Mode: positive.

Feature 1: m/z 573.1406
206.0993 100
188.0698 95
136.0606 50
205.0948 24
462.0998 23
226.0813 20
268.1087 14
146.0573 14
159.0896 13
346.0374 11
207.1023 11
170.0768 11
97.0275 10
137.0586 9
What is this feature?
No formula scored well. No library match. Eluted at 3.7 min.

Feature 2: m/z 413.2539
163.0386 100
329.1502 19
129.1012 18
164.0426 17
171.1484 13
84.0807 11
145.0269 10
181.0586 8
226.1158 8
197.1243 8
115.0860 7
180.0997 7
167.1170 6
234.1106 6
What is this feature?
Fragments with one fitting formula: 115.0860 C5H11N2O+, 84.0807 C5H10N+. No formula scored well. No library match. Eluted at 3.9 min.

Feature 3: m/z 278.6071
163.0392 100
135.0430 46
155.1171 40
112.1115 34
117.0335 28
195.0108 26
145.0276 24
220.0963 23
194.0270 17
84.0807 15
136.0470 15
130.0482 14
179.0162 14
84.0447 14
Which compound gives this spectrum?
No formula scored well. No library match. Eluted at 3.9 min.

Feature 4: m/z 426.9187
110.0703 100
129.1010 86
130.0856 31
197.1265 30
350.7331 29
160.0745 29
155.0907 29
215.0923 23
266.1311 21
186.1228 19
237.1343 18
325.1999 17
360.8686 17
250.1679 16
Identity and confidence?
No formula scored well. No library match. Eluted at 3.9 min.

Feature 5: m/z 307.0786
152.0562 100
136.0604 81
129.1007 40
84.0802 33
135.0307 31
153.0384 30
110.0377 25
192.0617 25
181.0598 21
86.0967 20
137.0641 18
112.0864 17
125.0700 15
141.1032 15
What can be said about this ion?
Ion formula probably C11H11N6O5+. Eluted at 3.8 min.

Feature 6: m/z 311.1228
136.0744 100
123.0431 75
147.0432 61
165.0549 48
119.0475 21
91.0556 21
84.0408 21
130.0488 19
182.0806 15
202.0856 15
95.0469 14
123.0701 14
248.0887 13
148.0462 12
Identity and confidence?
Ion formula C14H19N2O6+; adduct and structure open. This scan alone may not settle the call. Eluted at 3.0 min.

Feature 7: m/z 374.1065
198.0757 100 C9H12NO4+
124.0390 91 C6H6NO2+
163.0388 31 C9H7O3+
141.0170 25 C6H5O4+
117.0357 25
113.0169 21
106.0267 20
98.9781 17
180.0646 17 C9H10NO3+
136.9897 16
199.0782 15
86.0977 13
125.0486 13
135.0423 12
Which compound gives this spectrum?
Ion C15H20NO10+, likely [M+H]+ of C15H19NO10; structure open. Class: Organooxygen compounds. This scan alone may not settle the call. Confidence 0.90. Eluted at 3.3 min.
Structure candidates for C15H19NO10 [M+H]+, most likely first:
O=C(OCC(O)COC1OC(C(=O)O)C(O)C(O)C1O)c1cccnc1 (in silico) 13%
O=C(OCC(CO)OC1OC(C(=O)O)C(O)C(O)C1O)c1cccnc1 (in silico) 6%
none of these 81%

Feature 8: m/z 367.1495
188.0700 100 C11H10NO2+
146.0588 57 C9H8NO+
144.0807 42 C10H10N+
229.0958 34 C13H13N2O2+
332.1132 30 C17H18NO6+ (H2O + NH3 lost)
156.0798 27 C11H10N+
130.0649 26 C9H8N+ indolylmethyl (quinolinium)
183.0912 18 C12H11N2+
170.0596 18 C11H8NO+
202.0818 17
218.0660 15 C8H12NO6+
110.0710 14
132.0800 14 C9H10N+
258.1111 13 C15H16NO3+
Which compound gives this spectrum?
Likely 1-beta-D-Glucopyranosyl-L-tryptophan, NC(Cc1cn(C2OC(CO)C(O)C(O)C2O)c2ccccc12)C(=O)O (C17H22N2O7, [M+H]+). Class: Nucleoside and nucleotide analogues. Confidence 0.70. Eluted at 3.8 min.
Structure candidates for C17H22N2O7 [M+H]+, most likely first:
1-beta-D-Glucopyranosyl-L-tryptophan, NC(Cc1cn(C2OC(CO)C(O)C(O)C2O)c2ccccc12)C(=O)O 70%
Tryptophan 2-C-mannoside, NC(Cc1c(C2OC(CO)C(O)C(O)C2O)[nH]c2ccccc12)C(=O)O 9%
none of these 21%

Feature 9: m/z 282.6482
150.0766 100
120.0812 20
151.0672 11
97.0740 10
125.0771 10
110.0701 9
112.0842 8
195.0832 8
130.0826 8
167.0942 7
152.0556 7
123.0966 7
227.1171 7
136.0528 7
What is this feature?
No formula scored well. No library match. Eluted at 3.6 min.

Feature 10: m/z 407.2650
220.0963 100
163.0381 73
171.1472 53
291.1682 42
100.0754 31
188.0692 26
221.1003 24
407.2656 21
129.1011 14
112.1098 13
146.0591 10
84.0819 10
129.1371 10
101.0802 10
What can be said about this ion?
Fragments with one fitting formula: 100.0754 C5H10NO+. No formula scored well. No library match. Eluted at 3.8 min.

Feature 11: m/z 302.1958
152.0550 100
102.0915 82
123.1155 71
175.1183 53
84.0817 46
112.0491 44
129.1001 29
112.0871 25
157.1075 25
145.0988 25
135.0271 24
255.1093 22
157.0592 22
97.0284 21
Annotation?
Ion formula probably C15H28NO5+. Eluted at 3.9 min.

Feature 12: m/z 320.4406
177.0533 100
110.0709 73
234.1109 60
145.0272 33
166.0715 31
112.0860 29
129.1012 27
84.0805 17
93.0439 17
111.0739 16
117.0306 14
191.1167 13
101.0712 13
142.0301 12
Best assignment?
Fragments with one fitting formula: 112.0860 C5H10N3+, 110.0709 C5H8N3+, 101.0712 C4H9N2O+, 93.0439 C5H5N2+, 84.0805 C5H10N+. No formula scored well. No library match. Eluted at 3.8 min.

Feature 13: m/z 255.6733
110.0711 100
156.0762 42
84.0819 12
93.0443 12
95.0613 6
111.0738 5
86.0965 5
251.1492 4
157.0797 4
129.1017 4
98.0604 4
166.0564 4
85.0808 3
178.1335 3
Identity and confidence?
No formula scored well. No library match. Eluted at 3.5 min.

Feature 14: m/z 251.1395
163.0393 100 C9H7O3+ caffeoyl acylium
135.0439 46 C8H7O2+ from *C=Cc1ccc(O)c(O)c1
145.0283 31
117.0334 21 C8H5O+
164.0424 9
89.0390 7 C7H5+
146.0311 3
136.0466 3
107.0492 3
Annotation?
Likely Caffeoyl putrescin, NCCCCNC(=O)C=Cc1ccc(O)c(O)c1 (C13H18N2O3, [M+H]+). Class: Cinnamic acids and derivatives. Confidence 0.88. Eluted at 3.9 min.
Structure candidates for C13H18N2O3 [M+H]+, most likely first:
Caffeoyl putrescin, NCCCCNC(=O)C=Cc1ccc(O)c(O)c1 88%
none of these 12%

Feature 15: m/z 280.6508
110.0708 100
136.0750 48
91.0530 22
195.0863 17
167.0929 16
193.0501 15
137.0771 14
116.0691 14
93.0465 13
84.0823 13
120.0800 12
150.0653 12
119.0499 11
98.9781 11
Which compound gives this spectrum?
No formula scored well. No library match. Eluted at 3.8 min.

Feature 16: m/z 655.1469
339.0681 100 C13H16NaO9+
622.0279 20
340.0748 17 C13H17NaO9+•
623.0226 13
341.0711 8
509.0588 6
267.0488 5 C12H11O7+
191.9766 5
109.0312 5
145.0499 4 C6H9O4+
521.0258 4
391.0719 4
155.0292 4
310.9919 4
Identity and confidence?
Ion formula probably C26H32NaO18+. Class: Benzene and substituted derivatives. Confidence 0.79. Eluted at 2.8 min.

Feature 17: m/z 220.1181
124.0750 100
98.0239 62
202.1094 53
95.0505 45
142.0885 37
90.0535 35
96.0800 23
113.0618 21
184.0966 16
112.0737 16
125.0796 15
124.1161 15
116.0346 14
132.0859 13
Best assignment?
Ion formula probably C9H18NO5+. This scan alone may not settle the call. Eluted at 3.5 min.

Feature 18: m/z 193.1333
105.0330 100 C7H5O+ (C4H12N2 lost)
106.0365 11
77.0385 10 C6H5+
176.1070 6 C11H14NO+ (NH3 lost)
123.0189 3
94.0712 3
130.0600 2
123.0701 2
136.0412 2
178.1168 2
Identity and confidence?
Ion C11H17N2O+, likely [M+H]+ of C11H16N2O; structure open. This scan alone may not settle the call. Confidence 0.79. Eluted at 3.5 min.
Structure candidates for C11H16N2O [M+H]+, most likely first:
N-[2-(dimethylamino)ethyl]benzamide, CN(C)CCNC(=O)c1ccccc1 10%
Aminobutyl benzamide, NCCCCNC(=O)c1ccccc1 4%
none of these 86%

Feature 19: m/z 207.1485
118.0646 100 C8H8N+ (C4H11NO lost)
91.0543 98 C7H7+
146.0595 60
144.0782 56
115.0536 49 C9H7+ (C3H12N2O lost)
143.0717 47 C10H9N+•
132.0801 44 C9H10N+ (C3H9NO lost)
142.0648 31
117.0579 29 C8H7N+•
130.0650 23 C9H8N+ (C3H11NO lost)
147.0636 16
170.0604 16
190.1214 14 C12H16NO+ (NH3 lost)
119.0675 13
What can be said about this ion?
Ion C12H19N2O+, likely [M+H]+ of C12H18N2O; structure open. This scan alone may not settle the call. Confidence 0.79. Eluted at 3.8 min.
Structure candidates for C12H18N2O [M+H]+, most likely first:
N-(4-aminobutyl)-2-phenylacetamide, NCCCCNC(=O)Cc1ccccc1 (in silico) 15%
none of these 85%

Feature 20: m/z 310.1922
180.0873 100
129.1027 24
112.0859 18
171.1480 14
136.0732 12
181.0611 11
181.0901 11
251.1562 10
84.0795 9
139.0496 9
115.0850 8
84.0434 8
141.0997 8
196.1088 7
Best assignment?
No formula scored well. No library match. Eluted at 3.8 min.

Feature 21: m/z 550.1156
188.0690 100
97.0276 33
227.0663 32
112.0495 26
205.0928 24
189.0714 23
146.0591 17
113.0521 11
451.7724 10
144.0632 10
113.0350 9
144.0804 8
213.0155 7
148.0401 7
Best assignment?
Fragments with one fitting formula: 144.0804 C10H10N+. No formula scored well. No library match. Eluted at 3.7 min.

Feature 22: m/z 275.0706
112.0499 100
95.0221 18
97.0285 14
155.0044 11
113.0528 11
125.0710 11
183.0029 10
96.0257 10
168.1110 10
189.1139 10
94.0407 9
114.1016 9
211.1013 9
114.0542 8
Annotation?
Fragments with one fitting formula: 125.0710 C6H9N2O+, 114.0542 C5H8NO2+, 97.0285 C5H5O2+. No formula scored well. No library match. Eluted at 3.3 min.

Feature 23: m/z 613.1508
136.0607 100
97.0280 55 C5H5O2+
462.1009 45
152.0568 25 C5H6N5O+
348.0667 21
268.1032 18
463.7680 18
250.0943 15 C8H17N3O4P+
177.0356 14
192.0702 14
137.0644 14
193.0469 13 C6H5N6O2+
463.1037 13
110.0756 12
What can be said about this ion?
Ion C20H26N10O11P+, likely [M+H]+ of C20H25N10O11P; structure open. Class: Purine nucleotides. Confidence 0.79. Eluted at 3.8 min.
Structure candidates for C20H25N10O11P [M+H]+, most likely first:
Nc1nc2c(ncn2C2OC(COP(=O)(O)OC3C(CO)OC(n4cnc5c(N)ncnc54)C3O)C(O)C2O)c(=O)[nH]1 20%
Nc1nc2c(ncn2C2OC(CO)C(O)C2OP(=O)(O)OCC2OC(n3cnc4c(N)ncnc43)C(O)C2O)c(=O)[nH]1 15%
Nc1nc2c(ncn2C2OC(CO)C(OP(=O)(O)OCC3OC(n4cnc5c(N)ncnc54)C(O)C3O)C2O)c(=O)[nH]1 9%
COC1OC(n2cnc3c(=O)[nH]c(N)nc32)C(O)C1OP(=O)(O)OCC1OC(n2cnc3c(N)ncnc32)C(O)C1O 5%
Nc1nc2c(ncn2C2OC(COP(=O)(O)OCC3OC(n4cnc5c(N)ncnc54)C(O)C3O)C(O)C2O)c(=O)[nH]1 4%
none of these 47%

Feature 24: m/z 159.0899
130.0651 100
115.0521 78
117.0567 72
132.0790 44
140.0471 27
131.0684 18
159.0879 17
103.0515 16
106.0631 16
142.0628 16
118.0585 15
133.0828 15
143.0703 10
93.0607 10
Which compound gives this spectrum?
Mass differences fit NH3 to 142.0628, HCN to 132.0790. Fragments with one fitting formula: 143.0703 C7H11O3+, 130.0651 C9H8N+. No formula scored well. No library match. Eluted at 3.7 min.

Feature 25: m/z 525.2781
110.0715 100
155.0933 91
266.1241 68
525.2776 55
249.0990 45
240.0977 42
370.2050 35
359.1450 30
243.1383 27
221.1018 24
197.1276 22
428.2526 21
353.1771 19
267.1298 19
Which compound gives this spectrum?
No formula scored well. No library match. Eluted at 3.6 min.

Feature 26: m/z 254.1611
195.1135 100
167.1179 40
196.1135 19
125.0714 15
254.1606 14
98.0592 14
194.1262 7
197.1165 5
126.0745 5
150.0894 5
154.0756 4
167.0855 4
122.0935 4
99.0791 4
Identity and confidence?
Ion formula probably C11H20N5O2+. This scan alone may not settle the call. Eluted at 2.4 min.

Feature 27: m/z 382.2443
156.0764 100 C6H10N3O2+
110.0707 62 C5H8N3+
269.1597 27 C12H21N4O3+
86.0964 23 C5H12N+
199.1825 15
251.1510 10
202.1082 8 C10H12N5+
138.0565 7
129.1010 7
100.0214 7
184.0945 7
240.1324 7
96.0428 7
83.0613 7
What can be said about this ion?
Ion C18H32N5O4+, likely [M+H]+ of C18H31N5O4; structure open. Confidence 0.80. Eluted at 3.8 min.
Structure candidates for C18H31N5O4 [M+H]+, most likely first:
CC(C)CC(N)C(=O)NC(CC(C)C)C(=O)NC(Cc1cnc[nH]1)C(=O)O 14%
CCC(C)C(N)C(=O)NC(C(=O)NC(Cc1cnc[nH]1)C(=O)O)C(C)CC 13%
CCC(C)C(N)C(=O)NC(CC(C)C)C(=O)NC(Cc1cnc[nH]1)C(=O)O 12%
CCC(C)C(NC(=O)C(N)CC(C)C)C(=O)NC(Cc1cnc[nH]1)C(=O)O 5%
CCC(C)C(N)C(=O)NC(Cc1cnc[nH]1)C(=O)NC(C(=O)O)C(C)CC 3%
none of these 53%

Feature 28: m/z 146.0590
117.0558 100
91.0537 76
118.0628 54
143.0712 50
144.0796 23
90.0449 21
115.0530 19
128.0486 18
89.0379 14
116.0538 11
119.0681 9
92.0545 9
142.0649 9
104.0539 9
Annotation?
Mass differences fit H2O to 128.0486, CO to 118.0628. Fragments with one fitting formula: 128.0486 C9H6N+, 91.0537 C7H7+, 89.0379 C7H5+. No formula scored well. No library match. Eluted at 3.6 min.

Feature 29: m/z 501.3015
215.1383 100 C10H19N2O3+
501.3005 54 C22H41N6O7+ (precursor)
287.1695 24 C12H23N4O4+
129.1010 21
186.1227 20 C8H16N3O2+
153.1012 14 C8H13N2O+
216.1364 13 C12H16N4+•
316.1844 12 C12H24N6O4+•
200.1008 12 C6H12N6O2+•
112.0499 11 C4H6N3O+
159.0742 11
251.1498 11 C12H19N4O2+
160.0754 10 C10H10NO+
269.1583 10 C11H25O7+
Identity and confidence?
Ion C22H41N6O7+, likely [M+H]+ of C22H40N6O7; structure open. Confidence 0.74. Eluted at 3.5 min.

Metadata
Species: Solanum tuberosum
Instrument: maXis Impact
Preparation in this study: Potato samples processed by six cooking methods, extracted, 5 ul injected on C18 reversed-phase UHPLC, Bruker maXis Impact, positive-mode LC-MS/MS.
Sample: material: potato tuber; flesh color: White; method: C18 reversed-phase, positive polarity, maXis Impact; strain: Atlantic; treatment: Steamed
Dataset: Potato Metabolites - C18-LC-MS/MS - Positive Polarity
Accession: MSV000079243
